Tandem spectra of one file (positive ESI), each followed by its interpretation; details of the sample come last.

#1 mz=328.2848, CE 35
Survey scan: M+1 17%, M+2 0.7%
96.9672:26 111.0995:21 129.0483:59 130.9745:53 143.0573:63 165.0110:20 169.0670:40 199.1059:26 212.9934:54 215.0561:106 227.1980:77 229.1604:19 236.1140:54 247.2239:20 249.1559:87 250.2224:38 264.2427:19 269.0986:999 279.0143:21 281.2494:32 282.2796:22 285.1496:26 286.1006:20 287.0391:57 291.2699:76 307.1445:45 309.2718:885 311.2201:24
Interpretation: Ion formula probably C19H38NO3+. Much of the strong signal is not assigned to this ion. Retention time: 4114 s.

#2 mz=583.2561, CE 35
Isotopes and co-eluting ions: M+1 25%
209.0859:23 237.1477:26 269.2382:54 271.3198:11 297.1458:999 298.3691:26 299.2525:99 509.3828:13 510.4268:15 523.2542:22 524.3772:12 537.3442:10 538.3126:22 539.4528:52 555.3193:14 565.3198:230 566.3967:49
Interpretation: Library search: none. Ranked ion formulas (unconfirmed): C23H44N4O9PS+ (51% of fragment height). Retention time: 4096 s.

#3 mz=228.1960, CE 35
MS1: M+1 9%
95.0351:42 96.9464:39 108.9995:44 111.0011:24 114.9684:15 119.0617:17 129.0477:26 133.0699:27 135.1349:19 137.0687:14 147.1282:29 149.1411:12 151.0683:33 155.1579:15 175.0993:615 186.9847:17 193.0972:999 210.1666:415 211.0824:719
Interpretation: Ion formula probably C13H26NO2+. Much of the strong signal is not assigned to this ion. Retention time: 4190 s.

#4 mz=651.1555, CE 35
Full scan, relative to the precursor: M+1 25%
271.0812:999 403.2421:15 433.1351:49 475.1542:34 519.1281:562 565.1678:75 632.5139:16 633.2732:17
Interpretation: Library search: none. Ranked ion formulas (unconfirmed): C21H37N2O17P2+ (91% of fragment height). Top candidate: [M+H]+ of C21H36N2O17P2. Retention time: 4151 s.

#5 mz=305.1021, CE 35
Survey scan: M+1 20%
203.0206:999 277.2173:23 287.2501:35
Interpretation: Ion formula probably C16H17O6+. A better scan would help confirm this. Much of the strong signal is not assigned to this ion. Retention time: 4191 s.

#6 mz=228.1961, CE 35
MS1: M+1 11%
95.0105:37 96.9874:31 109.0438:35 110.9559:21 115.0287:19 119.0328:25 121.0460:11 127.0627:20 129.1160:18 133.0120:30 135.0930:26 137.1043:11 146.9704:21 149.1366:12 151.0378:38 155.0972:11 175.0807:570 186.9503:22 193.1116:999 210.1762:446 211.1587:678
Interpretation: Ion formula probably C13H26NO2+. Much of the strong signal is not assigned to this ion. Retention time: 4187 s.

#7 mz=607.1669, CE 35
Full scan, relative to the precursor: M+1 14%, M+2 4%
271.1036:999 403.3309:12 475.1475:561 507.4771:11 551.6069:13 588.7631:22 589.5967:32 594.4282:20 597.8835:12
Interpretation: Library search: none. Ranked ion formulas (unconfirmed): C29H27N4O11+ (66% of fragment height). Retention time: 4182 s.

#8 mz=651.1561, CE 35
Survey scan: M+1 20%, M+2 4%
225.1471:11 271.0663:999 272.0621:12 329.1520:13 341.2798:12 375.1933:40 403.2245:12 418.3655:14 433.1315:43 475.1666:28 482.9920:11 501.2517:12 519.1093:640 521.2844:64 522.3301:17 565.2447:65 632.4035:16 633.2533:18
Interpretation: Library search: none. Ranked ion formulas (unconfirmed): C21H37N2O17P2+ (70% of fragment height). Top candidate: [M+H]+ of C21H36N2O17P2. Under C21H37N2O17P2+: peaks explained: 433.1315 C13H25N2O14+, 375.1933 C18H32O6P+. Retention time: 4234 s.

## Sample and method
Listed for the study as a whole: Petroselinum crispum, blank sample
Acquired on: LTQ-FT (Thermo Fisher Scientific)
Sample metadata: cultivar: Paramount; tissue: shoot; organism: Petroselinum crispum; treatment: cultivation shelf grown, 34S labeled
Data set: LC-MS analysis of parsley
Repository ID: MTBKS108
